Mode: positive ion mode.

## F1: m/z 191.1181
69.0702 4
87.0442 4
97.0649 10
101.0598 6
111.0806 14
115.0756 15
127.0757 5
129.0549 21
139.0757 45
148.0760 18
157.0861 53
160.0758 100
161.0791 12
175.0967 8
Tentatively N-Methylserotonin, CNCCc1c[nH]c2ccc(O)cc12 (C11H14N2O, [M+H]+). Some main peaks are unassigned, so the spectrum may be mixed. RT = 0.5 min

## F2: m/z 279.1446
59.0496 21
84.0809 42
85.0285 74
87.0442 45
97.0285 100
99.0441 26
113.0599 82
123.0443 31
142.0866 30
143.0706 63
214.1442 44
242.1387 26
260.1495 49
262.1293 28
Low-mass fragments fit 143.0706 C7H11O3+, 142.0866 C7H12NO2+, 113.0599 C6H9O2+, 99.0441 C5H7O2+, 87.0442 C4H7O2+, 85.0285 C4H5O2+, 84.0809 C5H10N+, 59.0496 C3H7O+. Often a marker: 84.0809 (lysine or pipecolate immonium); isomers are possible. RT = 0.5 min

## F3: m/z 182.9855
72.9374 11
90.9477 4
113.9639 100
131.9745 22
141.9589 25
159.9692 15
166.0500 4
Reads as inorganic or metal-containing ion. (p = 0.80). RT = 0.5 min

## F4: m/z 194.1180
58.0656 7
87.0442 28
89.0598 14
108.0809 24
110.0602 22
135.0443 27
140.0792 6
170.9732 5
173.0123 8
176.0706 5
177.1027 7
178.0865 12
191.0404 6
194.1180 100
Best ion formula, uncertain: C11H16NO2+. (p = 0.87). RT = 0.5 min.
Peak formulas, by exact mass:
m/z 194.1180 C11H16NO2+ (precursor)
m/z 178.0865 C10H12NO2+
m/z 135.0443 C8H7O2+
m/z 110.0602 C6H8NO+
m/z 108.0809 C7H10N+
m/z 87.0442 C4H7O2+
m/z 58.0656 C3H8N+

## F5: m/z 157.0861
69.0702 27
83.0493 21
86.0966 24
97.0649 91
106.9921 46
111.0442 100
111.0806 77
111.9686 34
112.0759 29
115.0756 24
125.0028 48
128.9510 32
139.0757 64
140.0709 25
Neutral losses: H2O to 139.0757, CH2O2 to 111.0806, C2H6O to 111.0442, C2H4O2 to 97.0649. Low-mass fragments fit 139.0757 C8H11O2+, 115.0756 C6H11O2+, 112.0759 C6H10NO+, 111.0806 C7H11O+, 111.0442 C6H7O2+, 97.0649 C6H9O+, 83.0493 C5H7O+, 69.0702 C5H9+. RT = 0.6 min

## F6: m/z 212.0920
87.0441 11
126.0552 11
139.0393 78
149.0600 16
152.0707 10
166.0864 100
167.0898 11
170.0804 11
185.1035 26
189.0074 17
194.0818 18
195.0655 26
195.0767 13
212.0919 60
Tentatively methyldopa, CC(N)(Cc1ccc(O)c(O)c1)C(=O)O (C10H13NO4, [M+H]+). (p = 0.57). RT = 0.5 min.
Chance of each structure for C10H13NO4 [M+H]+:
methyldopa, CC(N)(Cc1ccc(O)c(O)c1)C(=O)O 0.57
something else 0.43
Peak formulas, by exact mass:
m/z 212.0919 C10H14NO4+ (precursor)
m/z 195.0655 C10H11O4+
m/z 194.0818 C10H12NO3+
m/z 170.0804 C8H12NO3+
m/z 166.0864 C9H12NO2+
m/z 152.0707 C8H10NO2+
m/z 149.0600 C9H9O2+
m/z 139.0393 C7H7O3+
m/z 126.0552 C6H8NO2+
m/z 87.0441 C4H7O2+

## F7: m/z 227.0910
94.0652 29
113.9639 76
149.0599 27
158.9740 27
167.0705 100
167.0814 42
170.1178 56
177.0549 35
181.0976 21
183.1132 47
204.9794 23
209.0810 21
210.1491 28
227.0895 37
Neutral losses: H2O to 209.0810, C2H4O2 to 167.0705. Low-mass fragments fit 167.0814 C8H11N2O2+, 167.0705 C9H11O3+, 94.0652 C6H8N+. RT = 0.5 min

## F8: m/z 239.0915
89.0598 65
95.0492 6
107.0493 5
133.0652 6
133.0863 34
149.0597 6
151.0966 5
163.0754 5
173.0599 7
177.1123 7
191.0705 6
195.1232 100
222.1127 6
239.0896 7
Likely formula C12H14O5 ([M+H]+, ion C12H15O5+). RT = 0.6 min

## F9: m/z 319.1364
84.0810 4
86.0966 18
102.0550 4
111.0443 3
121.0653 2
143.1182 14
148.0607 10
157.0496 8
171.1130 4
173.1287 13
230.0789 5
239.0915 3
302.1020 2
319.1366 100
Formula candidates: C10H19N6O6+ (score 0.35, explains 84%). Low-mass fragments fit 173.1287 C8H17N2O2+, 171.1130 C8H15N2O2+, 148.0607 C5H10NO4+, 143.1182 C7H15N2O+, 121.0653 C8H9O+, 111.0443 C6H7O2+, 102.0550 C4H8NO2+, 86.0966 C5H12N+, 84.0810 C5H10N+. Often a marker: 86.0966 (leucine or isoleucine immonium), 84.0810 (lysine or pipecolate immonium); isomers are possible. RT = 0.6 min

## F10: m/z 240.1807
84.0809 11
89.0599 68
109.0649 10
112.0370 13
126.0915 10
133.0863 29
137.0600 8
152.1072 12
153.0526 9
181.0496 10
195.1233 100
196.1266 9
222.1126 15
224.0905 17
Tentatively 3,6,9,12-Tetraoxatetradecan-1-ol, CCOCCOCCOCCOCCO (C10H22O5, [M+NH4]+). A better scan would help confirm this. (p = 0.68). RT = 0.6 min.
Chance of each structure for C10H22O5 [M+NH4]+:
3,6,9,12-Tetraoxatetradecan-1-ol, CCOCCOCCOCCOCCO 0.68
something else 0.32
Peak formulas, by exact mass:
m/z 195.1233 C8H19O5+
m/z 152.1072 C9H14NO+
m/z 109.0649 C7H9O+
m/z 89.0599 C4H9O2+

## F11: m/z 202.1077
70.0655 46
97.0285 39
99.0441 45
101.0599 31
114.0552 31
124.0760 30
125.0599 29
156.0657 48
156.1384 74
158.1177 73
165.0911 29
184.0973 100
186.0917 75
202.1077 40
Likely formula C9H15NO4 ([M+H]+, ion C9H16NO4+). (p = 0.84). RT = 0.5 min.
Chance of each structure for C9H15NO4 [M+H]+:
2-amino-7,8-dioxononanoic acid, CC(=O)C(=O)CCCCC(N)C(=O)O 0.06
4-(4-oxopentanoylamino)butanoic acid, CC(=O)CCC(=O)NCCCC(=O)O 0.04
something else 0.90
Peak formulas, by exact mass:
m/z 202.1077 C9H16NO4+ (precursor)
m/z 184.0973 C9H14NO3+
m/z 158.1177 C8H16NO2+
m/z 156.0657 C7H10NO3+
m/z 125.0599 C7H9O2+
m/z 124.0760 C7H10NO+
m/z 114.0552 C5H8NO2+
m/z 101.0599 C5H9O2+
m/z 99.0441 C5H7O2+
m/z 97.0285 C5H5O2+
m/z 70.0655 C4H8N+

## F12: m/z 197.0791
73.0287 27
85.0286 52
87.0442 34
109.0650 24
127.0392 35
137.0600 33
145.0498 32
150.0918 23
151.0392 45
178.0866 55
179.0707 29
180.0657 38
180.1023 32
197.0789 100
Low-mass fragments fit 145.0498 C6H9O4+, 137.0600 C8H9O2+, 127.0392 C6H7O3+, 109.0650 C7H9O+, 87.0442 C4H7O2+, 85.0286 C4H5O2+, 73.0287 C3H5O2+. RT = 0.5 min

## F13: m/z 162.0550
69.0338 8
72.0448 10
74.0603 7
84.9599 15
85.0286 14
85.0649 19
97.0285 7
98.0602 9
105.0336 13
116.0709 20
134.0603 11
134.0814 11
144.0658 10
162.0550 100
Likely formula C9H7NO2 ([M+H]+, ion C9H8NO2+). RT = 0.5 min

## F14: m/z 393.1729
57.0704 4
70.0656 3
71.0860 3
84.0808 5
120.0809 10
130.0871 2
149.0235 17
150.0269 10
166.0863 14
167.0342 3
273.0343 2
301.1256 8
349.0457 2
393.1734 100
Low-mass fragments fit 120.0809 C8H10N+, 84.0808 C5H10N+, 71.0860 C5H11+, 70.0656 C4H8N+, 57.0704 C4H9+. Often a marker: 120.0809 (phenylalanine immonium), 84.0808 (lysine or pipecolate immonium), 70.0656 (proline immonium); isomers are possible. RT = 0.5 min

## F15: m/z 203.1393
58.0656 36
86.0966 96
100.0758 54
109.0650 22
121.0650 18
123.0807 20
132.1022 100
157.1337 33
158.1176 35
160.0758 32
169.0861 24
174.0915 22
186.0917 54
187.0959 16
Likely formula C9H18N2O3 ([M+H]+, ion C9H19N2O3+). Class: Carboxylic acids and derivatives. (p = 0.85). RT = 0.6 min.
Chance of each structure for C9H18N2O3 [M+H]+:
Ala-Leu, CC(C)CC(NC(=O)C(C)N)C(=O)O 0.27
Ala-Ile, CCC(C)C(NC(=O)C(C)N)C(=O)O 0.13
something else 0.60
Peak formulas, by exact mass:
m/z 158.1176 C8H16NO2+
m/z 157.1337 C8H17N2O+
m/z 132.1022 C6H14NO2+
m/z 123.0807 C8H11O+
m/z 121.0650 C8H9O+
m/z 109.0650 C7H9O+
m/z 100.0758 C5H10NO+
m/z 86.0966 C5H12N+
m/z 58.0656 C3H8N+

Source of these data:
Organism: Homo sapiens
Mass spectrometer: Q Exactive
Study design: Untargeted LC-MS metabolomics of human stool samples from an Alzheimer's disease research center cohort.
Material: stool
Dataset: U19 Stanford ADRC Samples
Keywords: metabolomics, stool samples
